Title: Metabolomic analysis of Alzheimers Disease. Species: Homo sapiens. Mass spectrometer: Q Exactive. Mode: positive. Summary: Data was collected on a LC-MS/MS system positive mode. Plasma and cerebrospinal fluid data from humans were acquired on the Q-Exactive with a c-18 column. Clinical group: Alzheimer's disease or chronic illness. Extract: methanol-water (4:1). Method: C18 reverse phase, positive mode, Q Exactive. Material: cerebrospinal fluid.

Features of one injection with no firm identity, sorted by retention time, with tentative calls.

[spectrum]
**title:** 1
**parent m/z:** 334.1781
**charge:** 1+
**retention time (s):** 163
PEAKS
80.0268 [3],
81.0705 [5] "C6H9+",
115.0394 [3],
120.0578 [100] "C5H11ClN+",
123.1171 [17] "C9H15+",
146.0733 [2],
334.1781 [14] "C16H29ClNO4+ precursor"
-> Ion C16H29ClNO4+, likely [M+H]+ of C16H28ClNO4; structure open.
Structure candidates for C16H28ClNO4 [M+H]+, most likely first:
- CC1(C)CC(OC(=O)CCCC(=O)O)CC(C)(C)N1CCCl (in silico): 0.14
- not listed: 0.86

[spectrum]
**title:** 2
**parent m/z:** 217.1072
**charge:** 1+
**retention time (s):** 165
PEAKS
55.0551 [9] "C4H7+",
83.0497 [16] "C5H7O+",
83.0860 [5] "C6H11+",
85.0654 [5] "C5H9O+",
87.0448 [6] "C4H7O2+",
89.0605 [6] "C4H9O2+",
101.0603 [10] "C5H9O2+",
111.0445 [38] "C6H7O2+",
127.0757 [7] "C7H11O2+",
129.0549 [19] "C6H9O3+",
155.0704 [100] "C8H11O3+",
173.0811 [35] "C8H13O4+",
199.0967 [6] "C10H15O4+",
217.1072 [50] "C10H17O5+ precursor"
-> Tentatively Lactone G (AA-DEG), O=C1CCCCC(=O)OCCOCCO1 (C10H16O5, [M+H]+).
Structure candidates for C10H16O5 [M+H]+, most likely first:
- Lactone G (AA-DEG), O=C1CCCCC(=O)OCCOCCO1: 0.62
- not listed: 0.38

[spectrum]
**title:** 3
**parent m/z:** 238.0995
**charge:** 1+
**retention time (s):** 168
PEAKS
55.0551 [2] "C4H7+",
70.0660 [1] "C4H8N+",
71.0737 [5],
72.0816 [5] "C4H10N+",
131.0732 [8] "C9H9N+•",
139.0311 [15] "C8H8Cl+",
166.0420 [9] "C9H9ClN+",
167.0275 [3],
167.0497 [18] "C9H10ClN+•",
182.0367 [2] "C9H9ClNO+",
184.0526 [2] "C9H11ClNO+",
220.0894 [2] "C13H15ClN+",
220.1336 [1],
238.0995 [100] "C13H17ClNO+ precursor"
-> Tentatively Radafaxine, CC1NC(C)(C)COC1(O)c1cccc(Cl)c1 (C13H18ClNO2, [M+H-H2O]+). Likely class: Oxazinanes.
Structure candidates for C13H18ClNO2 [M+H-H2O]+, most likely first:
- Radafaxine, CC1NC(C)(C)COC1(O)c1cccc(Cl)c1: 0.67
- hydroxybupropion, CC(NC(C)(C)CO)C(=O)c1cccc(Cl)c1: 0.23
- not listed: 0.10

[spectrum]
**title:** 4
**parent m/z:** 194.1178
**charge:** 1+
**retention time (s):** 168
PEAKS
58.0660 [19] "C3H8N+",
107.0496 [4] "C7H7O+",
111.9687 [4],
129.9791 [4],
135.0443 [62] "C8H7O2+",
148.1121 [3] "C10H14N+",
166.1227 [2],
194.1178 [100] "C11H16NO2+ precursor"
-> Tentatively (4-carboxyphenyl)methyl-trimethylazanium, C[N+](C)(C)Cc1ccc(C(=O)O)cc1 (C11H16NO2, [M]+).
Structure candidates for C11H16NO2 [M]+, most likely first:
- (4-carboxyphenyl)methyl-trimethylazanium, C[N+](C)(C)Cc1ccc(C(=O)O)cc1: 0.58
- (3-carboxyphenyl)methyl-trimethylazanium, C[N+](C)(C)Cc1cccc(C(=O)O)c1: 0.06
- not listed: 0.36

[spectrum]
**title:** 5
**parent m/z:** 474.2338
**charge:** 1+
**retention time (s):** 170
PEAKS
81.0705 [18] "C6H9+",
84.0813 [15] "C5H10N+",
89.0605 [3],
99.0448 [12] "C5H7O2+",
102.0917 [15] "C5H12NO+",
115.0393 [8] "C5H7O3+",
123.1171 [54] "C9H15+",
159.0653 [26] "C7H11O4+",
202.1075 [4] "C9H16NO4+",
203.0549 [26] "C8H11O6+",
216.1233 [91] "C10H18NO4+",
220.0821 [5] "C8H14NO6+",
260.1129 [100] "C11H18NO6+",
474.2341 [54] "C22H36NO10+ precursor"
-> Tentative composition C22H36NO10+.

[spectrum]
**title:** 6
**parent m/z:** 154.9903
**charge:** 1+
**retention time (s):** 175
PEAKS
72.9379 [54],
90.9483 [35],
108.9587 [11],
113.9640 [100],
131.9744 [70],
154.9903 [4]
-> Reads as inorganic or metal-containing ion.

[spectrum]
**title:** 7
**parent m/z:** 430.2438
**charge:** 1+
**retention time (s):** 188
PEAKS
81.0705 [8] "C6H9+",
84.0814 [7] "C5H10N+ tetrahydropyridinium (piperidine type)",
99.0446 [6] "C5H7O2+",
102.0918 [8] "C5H12NO+",
115.0393 [12] "C5H7O3+ (*C(=O)CCC(=O)OC)",
123.1171 [27] "C9H15+",
159.0653 [27] "C7H11O4+ (*CCOC(=O)CCC(=O)OC)",
176.0919 [4] "C7H14NO4+",
216.1232 [100] "C10H18NO4+",
242.1385 [5],
430.2439 [27] "C21H36NO8+ precursor"
-> Likely COC(=O)CCC(=O)OCCN1C(C)(C)CC(OC(=O)CCC(=O)OC)CC1(C)C (C21H35NO8, [M+H]+). Likely class: Carboxylic acids and derivatives.
Structure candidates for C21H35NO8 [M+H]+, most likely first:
- COC(=O)CCC(=O)OCCN1C(C)(C)CC(OC(=O)CCC(=O)OC)CC1(C)C: 0.78
- not listed: 0.22

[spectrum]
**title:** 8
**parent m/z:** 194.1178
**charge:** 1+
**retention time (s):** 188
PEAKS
58.0659 [19] "C3H8N+",
107.0495 [4] "C7H7O+",
111.9688 [5],
129.9794 [4],
135.0442 [60] "C8H7O2+",
194.1177 [100] "C11H16NO2+ precursor"
-> Tentatively (4-carboxyphenyl)methyl-trimethylazanium, C[N+](C)(C)Cc1ccc(C(=O)O)cc1 (C11H16NO2, [M]+).
Structure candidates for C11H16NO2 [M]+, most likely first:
- (4-carboxyphenyl)methyl-trimethylazanium, C[N+](C)(C)Cc1ccc(C(=O)O)cc1: 0.58
- (3-carboxyphenyl)methyl-trimethylazanium, C[N+](C)(C)Cc1cccc(C(=O)O)c1: 0.06
- not listed: 0.36

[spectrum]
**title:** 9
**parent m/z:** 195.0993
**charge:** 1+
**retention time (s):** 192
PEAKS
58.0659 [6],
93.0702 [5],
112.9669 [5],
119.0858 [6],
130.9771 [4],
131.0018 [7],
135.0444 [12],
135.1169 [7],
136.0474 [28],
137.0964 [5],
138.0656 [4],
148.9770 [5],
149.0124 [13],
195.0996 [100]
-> Tentative composition C9H16NaO3+. This spectrum alone may not be enough to confirm it.

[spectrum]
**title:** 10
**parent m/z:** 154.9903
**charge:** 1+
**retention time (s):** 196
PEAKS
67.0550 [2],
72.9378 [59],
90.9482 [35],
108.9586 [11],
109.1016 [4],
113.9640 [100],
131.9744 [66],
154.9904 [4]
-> Reads as inorganic or metal-containing ion.

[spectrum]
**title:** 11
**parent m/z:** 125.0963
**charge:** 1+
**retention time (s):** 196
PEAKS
55.0187 [10] "C3H3O+",
55.0551 [67] "C4H7+",
67.0550 [14] "C5H7+",
69.0342 [5] "C4H5O+",
69.0706 [17] "C5H9+",
79.0549 [18] "C6H7+",
81.0705 [36] "C6H9+",
83.0497 [10] "C5H7O+",
83.0861 [9] "C6H11+",
91.0548 [2],
97.1016 [35] "C7H13+",
105.0705 [2],
107.0859 [17] "C8H11+",
125.0965 [100] "C8H13O+ precursor"
-> Ion C8H13O+, likely [M+H]+ of C8H12O; structure open.

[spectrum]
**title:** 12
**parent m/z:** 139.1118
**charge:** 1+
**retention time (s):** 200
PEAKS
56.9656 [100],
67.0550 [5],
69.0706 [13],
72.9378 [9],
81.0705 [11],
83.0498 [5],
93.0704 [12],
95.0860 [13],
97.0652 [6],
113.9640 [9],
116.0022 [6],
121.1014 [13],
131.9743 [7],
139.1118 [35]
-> The ion is C9H15O+. Some main peaks are unassigned, so the spectrum may be mixed.

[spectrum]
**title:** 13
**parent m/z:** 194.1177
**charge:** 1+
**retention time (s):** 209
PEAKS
58.0659 [18] "C3H8N+",
107.0496 [4] "C7H7O+",
111.9687 [4],
129.9791 [4],
135.0442 [60] "C8H7O2+",
194.1177 [100] "C11H16NO2+ precursor"
-> Tentatively (4-carboxyphenyl)methyl-trimethylazanium, C[N+](C)(C)Cc1ccc(C(=O)O)cc1 (C11H16NO2, [M]+).
Structure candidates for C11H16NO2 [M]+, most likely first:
- (4-carboxyphenyl)methyl-trimethylazanium, C[N+](C)(C)Cc1ccc(C(=O)O)cc1: 0.58
- (3-carboxyphenyl)methyl-trimethylazanium, C[N+](C)(C)Cc1cccc(C(=O)O)c1: 0.06
- not listed: 0.36

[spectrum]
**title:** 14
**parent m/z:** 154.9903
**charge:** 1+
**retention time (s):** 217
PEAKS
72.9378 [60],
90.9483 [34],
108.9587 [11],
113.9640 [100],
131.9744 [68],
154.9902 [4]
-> Reads as inorganic or metal-containing ion.

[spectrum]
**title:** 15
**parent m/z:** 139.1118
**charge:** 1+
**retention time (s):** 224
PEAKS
55.0551 [11] "C4H7+",
56.9656 [100],
67.0549 [8] "C5H7+",
69.0706 [26] "C5H9+",
72.9378 [5],
79.0549 [8] "C6H7+",
81.0705 [20] "C6H9+",
83.0497 [6] "C5H7O+",
93.0704 [25] "C7H9+",
95.0861 [23] "C7H11+",
97.0653 [9] "C6H9O+",
113.9641 [7],
121.1014 [24] "C9H13+",
139.1118 [56] "C9H15O+ precursor"
-> The ion is C9H15O+.
Structure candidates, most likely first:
- Trans,cis-2,6-Nonadienal, CCC=CCCC=CC=O as [M+H]+: 0.10
- 4-Hydroxynonenal, CCCCCC(O)C=CC=O as [M+H-H2O]+: 0.05
- 2-prop-2-enylcyclohexan-1-one, C=CCC1CCCCC1=O as [M+H]+: 0.03
- not listed: 0.82

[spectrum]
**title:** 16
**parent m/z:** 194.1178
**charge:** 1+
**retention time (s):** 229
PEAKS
58.0659 [19] "C3H8N+",
107.0496 [4] "C7H7O+",
111.9687 [4],
129.9790 [3],
135.0442 [62] "C8H7O2+",
194.1177 [100] "C11H16NO2+ precursor"
-> Tentatively (4-carboxyphenyl)methyl-trimethylazanium, C[N+](C)(C)Cc1ccc(C(=O)O)cc1 (C11H16NO2, [M]+).
Structure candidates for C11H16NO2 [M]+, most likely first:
- (4-carboxyphenyl)methyl-trimethylazanium, C[N+](C)(C)Cc1ccc(C(=O)O)cc1: 0.58
- (3-carboxyphenyl)methyl-trimethylazanium, C[N+](C)(C)Cc1cccc(C(=O)O)c1: 0.06
- not listed: 0.36

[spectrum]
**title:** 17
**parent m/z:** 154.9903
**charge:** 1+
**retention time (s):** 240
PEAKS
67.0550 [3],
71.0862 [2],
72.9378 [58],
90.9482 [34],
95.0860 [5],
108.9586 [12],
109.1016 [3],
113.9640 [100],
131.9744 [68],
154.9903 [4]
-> Reads as inorganic or metal-containing ion.

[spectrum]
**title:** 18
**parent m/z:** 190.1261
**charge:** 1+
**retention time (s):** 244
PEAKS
57.0707 [11] "C4H9+",
59.9911 [1],
78.0015 [14] "CH4NOS+",
86.0971 [9] "C5H12N+",
92.0168 [1],
116.0530 [1],
121.0284 [1],
134.0635 [33] "C5H12NOS+",
148.0794 [4] "C6H14NOS+",
149.0235 [13],
166.9430 [1],
190.1262 [100] "C9H20NOS+ precursor"
-> Ion C9H20NOS+, likely [M+H]+ of C9H19NOS; structure open.

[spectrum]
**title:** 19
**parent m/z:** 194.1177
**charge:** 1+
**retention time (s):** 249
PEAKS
56.9655 [1],
58.0659 [16] "C3H8N+",
107.0494 [3] "C7H7O+",
111.9687 [4],
129.9793 [3],
135.0442 [59] "C8H7O2+",
171.0327 [3],
189.0435 [5],
194.1177 [100] "C11H16NO2+ precursor"
-> Tentatively (4-carboxyphenyl)methyl-trimethylazanium, C[N+](C)(C)Cc1ccc(C(=O)O)cc1 (C11H16NO2, [M]+).
Structure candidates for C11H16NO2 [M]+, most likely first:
- (4-carboxyphenyl)methyl-trimethylazanium, C[N+](C)(C)Cc1ccc(C(=O)O)cc1: 0.58
- (3-carboxyphenyl)methyl-trimethylazanium, C[N+](C)(C)Cc1cccc(C(=O)O)c1: 0.06
- not listed: 0.36

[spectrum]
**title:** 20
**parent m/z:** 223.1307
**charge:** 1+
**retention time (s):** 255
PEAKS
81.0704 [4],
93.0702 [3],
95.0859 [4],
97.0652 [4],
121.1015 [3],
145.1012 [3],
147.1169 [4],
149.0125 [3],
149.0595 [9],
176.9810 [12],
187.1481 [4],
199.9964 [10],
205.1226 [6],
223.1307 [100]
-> By mass alone: 97.0652 C6H9O+, 95.0859 C7H11+, 81.0704 C6H9+.

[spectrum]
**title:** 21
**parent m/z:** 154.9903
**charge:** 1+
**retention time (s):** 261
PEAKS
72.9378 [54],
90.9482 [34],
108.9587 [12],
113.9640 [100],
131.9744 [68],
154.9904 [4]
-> Reads as inorganic or metal-containing ion.

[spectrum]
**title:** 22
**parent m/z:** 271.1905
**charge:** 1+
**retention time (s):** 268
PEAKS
81.0704 [18] "C6H9+",
95.0861 [32] "C7H11+",
107.0857 [22] "C8H11+",
109.1017 [19] "C8H13+",
119.0860 [22] "C9H11+",
121.1017 [23] "C9H13+",
123.1172 [18] "C9H15+",
133.1015 [49] "C10H13+",
137.0960 [20] "C9H13O+",
169.0859 [20] "C9H13O3+",
189.1639 [53] "C14H21+",
207.1746 [29] "C14H23O+",
235.1702 [44] "C15H23O2+",
271.1905 [100] "C15H27O4+ precursor"
-> Ion C15H27O4+, likely [M+H]+ of C15H26O4; structure open.

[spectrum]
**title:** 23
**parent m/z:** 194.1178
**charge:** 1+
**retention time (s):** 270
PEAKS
58.0660 [18] "C3H8N+",
107.0495 [4] "C7H7O+",
111.9687 [3],
129.9789 [3],
135.0442 [62] "C8H7O2+",
194.1177 [100] "C11H16NO2+ precursor"
-> Tentatively (4-carboxyphenyl)methyl-trimethylazanium, C[N+](C)(C)Cc1ccc(C(=O)O)cc1 (C11H16NO2, [M]+).
Structure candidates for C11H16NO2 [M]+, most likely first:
- (4-carboxyphenyl)methyl-trimethylazanium, C[N+](C)(C)Cc1ccc(C(=O)O)cc1: 0.58
- (3-carboxyphenyl)methyl-trimethylazanium, C[N+](C)(C)Cc1cccc(C(=O)O)c1: 0.06
- not listed: 0.36

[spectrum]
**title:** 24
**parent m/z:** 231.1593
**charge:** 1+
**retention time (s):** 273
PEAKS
57.0707 [31] "C4H9+",
67.0550 [14] "C5H7+",
69.0707 [22] "C5H9+",
81.0704 [13] "C6H9+",
83.0862 [20] "C6H11+",
93.0703 [16] "C7H9+",
97.0653 [8] "C6H9O+",
107.0857 [10] "C8H11+",
111.0809 [10] "C7H11O+",
114.8428 [8],
149.1324 [38] "C11H17+",
167.1431 [19] "C11H19O+",
175.0157 [100],
231.1595 [21] "C12H23O4+ precursor"
-> The ion is C12H23O4+. Likely class: Fatty Acyls.

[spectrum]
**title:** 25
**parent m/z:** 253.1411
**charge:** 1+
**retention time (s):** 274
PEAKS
67.0549 [7] "C5H7+",
69.0706 [6] "C5H9+",
81.0705 [18] "C6H9+",
83.0862 [6] "C6H11+",
93.0704 [9] "C7H9+",
95.0499 [7] "C6H7O+",
95.0860 [9] "C7H11+",
97.0652 [9] "C6H9O+",
97.1016 [7] "C7H13+",
107.0859 [10] "C8H11+",
109.1015 [7] "C8H13+",
121.1015 [7] "C9H13+",
235.1685 [16],
253.1410 [100] "C12H22NaO4+ precursor"
-> Tentative composition C12H22NaO4+.
Structure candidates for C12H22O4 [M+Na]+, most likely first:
- Dodecanedioic acid, O=C(O)CCCCCCCCCCC(=O)O: 0.22
- not listed: 0.78

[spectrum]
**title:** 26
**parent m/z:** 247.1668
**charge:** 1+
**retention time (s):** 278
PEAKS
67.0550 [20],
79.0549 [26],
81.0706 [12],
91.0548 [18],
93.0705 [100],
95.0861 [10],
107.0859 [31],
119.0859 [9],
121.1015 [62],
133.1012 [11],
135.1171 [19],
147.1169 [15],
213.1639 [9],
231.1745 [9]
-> Formula candidates: C14H24NaO2+, score 0.12. By mass alone: 135.1171 C10H15+, 121.1015 C9H13+, 107.0859 C8H11+, 95.0861 C7H11+, 93.0705 C7H9+, 81.0706 C6H9+, 79.0549 C6H7+, 67.0550 C5H7+.

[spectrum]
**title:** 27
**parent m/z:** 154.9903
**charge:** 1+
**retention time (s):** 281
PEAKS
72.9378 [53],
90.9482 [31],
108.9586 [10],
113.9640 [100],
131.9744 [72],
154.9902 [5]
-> Reads as inorganic or metal-containing ion.

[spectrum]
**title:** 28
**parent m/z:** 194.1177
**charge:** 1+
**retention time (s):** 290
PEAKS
58.0660 [17] "C3H8N+",
107.0495 [5] "C7H7O+",
111.9688 [4],
129.9793 [3],
135.0442 [62] "C8H7O2+",
194.1177 [100] "C11H16NO2+ precursor"
-> Tentatively (4-carboxyphenyl)methyl-trimethylazanium, C[N+](C)(C)Cc1ccc(C(=O)O)cc1 (C11H16NO2, [M]+).
Structure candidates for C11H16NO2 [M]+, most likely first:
- (4-carboxyphenyl)methyl-trimethylazanium, C[N+](C)(C)Cc1ccc(C(=O)O)cc1: 0.58
- (3-carboxyphenyl)methyl-trimethylazanium, C[N+](C)(C)Cc1cccc(C(=O)O)c1: 0.06
- not listed: 0.36

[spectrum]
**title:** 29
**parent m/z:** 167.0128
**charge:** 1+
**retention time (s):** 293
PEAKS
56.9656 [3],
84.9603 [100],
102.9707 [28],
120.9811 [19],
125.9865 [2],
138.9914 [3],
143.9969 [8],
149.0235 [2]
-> Reads as inorganic or metal-containing ion.
